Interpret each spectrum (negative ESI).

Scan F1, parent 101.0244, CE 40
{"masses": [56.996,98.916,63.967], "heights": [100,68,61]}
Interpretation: Best ion formula, uncertain: C4H5O3-. The spectrum may be mixed. Retention 1364 s.

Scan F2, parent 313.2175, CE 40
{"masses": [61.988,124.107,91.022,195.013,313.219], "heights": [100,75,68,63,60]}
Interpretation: Best ion formula, uncertain: C21H29O2-. Some main peaks are unassigned, so the spectrum may be mixed. Retention 1364 s.

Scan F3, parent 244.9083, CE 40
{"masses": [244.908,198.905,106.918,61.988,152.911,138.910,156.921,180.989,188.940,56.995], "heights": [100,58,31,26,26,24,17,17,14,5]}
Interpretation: Likely inorganic or metal-containing ion. Confidence 0.80. The spectrum may be mixed. Retention 1365 s.

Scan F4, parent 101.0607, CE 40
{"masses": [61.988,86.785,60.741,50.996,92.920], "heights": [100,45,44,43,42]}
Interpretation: Best ion formula, uncertain: C5H9O2-. Some main peaks are unassigned, so the spectrum may be mixed. Retention 1366 s.

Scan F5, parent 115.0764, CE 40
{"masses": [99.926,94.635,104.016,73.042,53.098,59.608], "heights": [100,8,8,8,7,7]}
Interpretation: Best ion formula, uncertain: C6H11O2-. Some main peaks are unassigned, so the spectrum may be mixed. Retention 1374 s.

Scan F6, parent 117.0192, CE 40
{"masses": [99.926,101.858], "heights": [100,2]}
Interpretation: Best ion formula, uncertain: C4H5O4-. The spectrum may be mixed. Retention 1374 s.

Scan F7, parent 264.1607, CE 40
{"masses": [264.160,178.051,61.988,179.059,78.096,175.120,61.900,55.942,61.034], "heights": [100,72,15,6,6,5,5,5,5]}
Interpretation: Best ion formula, uncertain: C15H22NO3-. Confidence 0.68. Retention 1375 s.
Assigned peaks: 178.051: C9H8NO3- (C6H14 lost) | 264.160: C15H22NO3- precursor

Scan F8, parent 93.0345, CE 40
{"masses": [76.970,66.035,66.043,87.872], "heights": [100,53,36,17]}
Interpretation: Best ion formula, uncertain: C6H5O-. Some main peaks are unassigned, so the spectrum may be mixed. Retention 1378 s.

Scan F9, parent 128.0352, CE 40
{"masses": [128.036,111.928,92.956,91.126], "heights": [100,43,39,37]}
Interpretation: Best ion formula, uncertain: C5H6NO3-. Some main peaks are unassigned, so the spectrum may be mixed. Retention 1384 s.

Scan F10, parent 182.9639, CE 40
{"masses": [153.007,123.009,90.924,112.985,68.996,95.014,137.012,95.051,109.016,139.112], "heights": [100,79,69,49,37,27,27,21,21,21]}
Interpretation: No annotation. The spectrum may be mixed. Retention 1385 s.

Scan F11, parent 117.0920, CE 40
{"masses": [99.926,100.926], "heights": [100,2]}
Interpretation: Best ion formula, uncertain: C6H13O2-. The spectrum may be mixed. Retention 1388 s.

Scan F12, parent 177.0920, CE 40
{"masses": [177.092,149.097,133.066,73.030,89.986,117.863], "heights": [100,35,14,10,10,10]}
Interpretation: Ion C11H13O2-, likely [M-H]- of C11H14O2; structure open. Confidence 0.88. Retention 1388 s.
Assigned peaks: 73.030: C3H5O2- (C8H8 lost) | 133.066: C9H9O- (C2H4O lost) | 149.097: C10H13O- (CO lost) | 177.092: C11H13O2- precursor

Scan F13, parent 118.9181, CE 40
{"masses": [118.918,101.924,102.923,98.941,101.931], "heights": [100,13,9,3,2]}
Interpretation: Likely inorganic or metal-containing ion. Confidence 0.80. Retention 1389 s.

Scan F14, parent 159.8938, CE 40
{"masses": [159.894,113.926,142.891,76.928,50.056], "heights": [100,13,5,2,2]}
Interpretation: Likely inorganic or metal-containing ion. Confidence 0.65. Retention 1390 s.

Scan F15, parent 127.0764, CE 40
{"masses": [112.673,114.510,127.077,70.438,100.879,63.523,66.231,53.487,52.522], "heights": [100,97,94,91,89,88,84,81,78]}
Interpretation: Best ion formula, uncertain: C7H11O2-. May be an in-source fragment. Retention 1396 s.

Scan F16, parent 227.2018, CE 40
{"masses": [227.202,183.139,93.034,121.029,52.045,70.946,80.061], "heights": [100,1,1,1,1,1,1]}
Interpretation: Ion C14H27O2-, likely [M-H]- of C14H28O2; structure open. Retention 1396 s.

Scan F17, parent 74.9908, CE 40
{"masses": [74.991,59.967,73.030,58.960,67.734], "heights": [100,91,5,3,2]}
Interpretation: [M-H]- of C2H4OS; best candidate, uncertain: Thioacetic acid, CC(=O)S. A better scan would help confirm this. Confidence 0.69. The spectrum may be mixed. Retention 1397 s.
Chance of each structure for C2H4OS [M-H]-: 0.69 Thioacetic acid, CC(=O)S | 0.31 other

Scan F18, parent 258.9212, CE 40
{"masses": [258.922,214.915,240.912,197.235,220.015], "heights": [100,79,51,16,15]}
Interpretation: Likely inorganic or metal-containing ion. Confidence 0.65. Retention 1397 s.

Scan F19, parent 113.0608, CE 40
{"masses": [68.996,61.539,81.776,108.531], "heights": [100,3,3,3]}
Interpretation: Best ion formula, uncertain: C6H9O2-. May be an in-source fragment. Some main peaks are unassigned, so the spectrum may be mixed. The spectrum may be mixed. Retention 1398 s.

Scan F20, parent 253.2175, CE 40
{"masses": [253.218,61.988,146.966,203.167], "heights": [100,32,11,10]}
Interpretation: Best ion formula, uncertain: C16H29O2-. Retention 1398 s.

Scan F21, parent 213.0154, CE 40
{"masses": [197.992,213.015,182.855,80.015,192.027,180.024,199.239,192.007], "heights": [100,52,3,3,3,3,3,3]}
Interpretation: Ion C7H5N2O6-, likely [M-H]- of C7H6N2O6; structure open. Likely class: Phenols. Confidence 0.86. Retention 1398 s.

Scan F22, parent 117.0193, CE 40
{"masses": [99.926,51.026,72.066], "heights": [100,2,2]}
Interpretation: Best ion formula, uncertain: C4H5O4-. The spectrum may be mixed. Retention 1400 s.

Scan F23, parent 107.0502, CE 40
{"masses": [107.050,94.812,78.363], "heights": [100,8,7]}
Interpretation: The ion is C7H7O-. May be an in-source fragment. Retention 1400 s.

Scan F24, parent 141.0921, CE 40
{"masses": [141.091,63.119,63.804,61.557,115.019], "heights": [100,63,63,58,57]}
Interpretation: The ion is C8H13O2-. May be an in-source fragment. The spectrum may be mixed. Retention 1403 s.

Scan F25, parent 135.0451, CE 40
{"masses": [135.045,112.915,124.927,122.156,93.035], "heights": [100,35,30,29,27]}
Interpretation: Best ion formula, uncertain: C8H7O2-. The spectrum may be mixed. Retention 1405 s.

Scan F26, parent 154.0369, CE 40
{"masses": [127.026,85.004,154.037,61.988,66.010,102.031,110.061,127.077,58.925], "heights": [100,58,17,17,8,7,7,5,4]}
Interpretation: Neutral losses: HCN to 127.026. The spectrum may be mixed. Retention 1406 s.

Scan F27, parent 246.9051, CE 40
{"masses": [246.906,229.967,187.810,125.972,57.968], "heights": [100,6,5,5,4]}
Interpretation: Likely inorganic or metal-containing ion. Confidence 0.65. Retention 1408 s.

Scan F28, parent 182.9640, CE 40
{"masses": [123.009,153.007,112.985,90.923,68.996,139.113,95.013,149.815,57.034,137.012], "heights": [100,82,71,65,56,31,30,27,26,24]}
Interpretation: No annotation. The spectrum may be mixed. Retention 1409 s.

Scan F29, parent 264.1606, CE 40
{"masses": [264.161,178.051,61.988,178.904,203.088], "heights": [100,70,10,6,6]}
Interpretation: Best ion formula, uncertain: C15H22NO3-. Confidence 0.60. Retention 1413 s.
Assigned peaks: 178.051: C9H8NO3- (C6H14 lost) | 264.161: C15H22NO3- precursor

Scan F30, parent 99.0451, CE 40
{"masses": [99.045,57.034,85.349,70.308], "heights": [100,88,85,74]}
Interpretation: Best ion formula, uncertain: C5H7O2-. This ion alone may not settle the call. The spectrum may be mixed. Retention 1418 s.

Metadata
MS platform: Thermo Q Exactive HF-X Orbitrap
Preparation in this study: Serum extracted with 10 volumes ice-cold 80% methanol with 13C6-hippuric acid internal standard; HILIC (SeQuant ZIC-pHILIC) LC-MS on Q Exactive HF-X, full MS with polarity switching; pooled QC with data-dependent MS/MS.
Study design: Mice were infected intraperitoneally with Escherichia coli and serum was collected 48 hours later to study changes in microbial metabolites. Infected mice are compared with uninfected controls by non-targeted metabolomics.
Sample metadata: run type: pooled QC; method: negative ion data-dependent MS/MS; material: Blood (serum); chromatography: HILIC; SeQuant ZIC- pHILIC (150 x 2.1mm,5um)
Study: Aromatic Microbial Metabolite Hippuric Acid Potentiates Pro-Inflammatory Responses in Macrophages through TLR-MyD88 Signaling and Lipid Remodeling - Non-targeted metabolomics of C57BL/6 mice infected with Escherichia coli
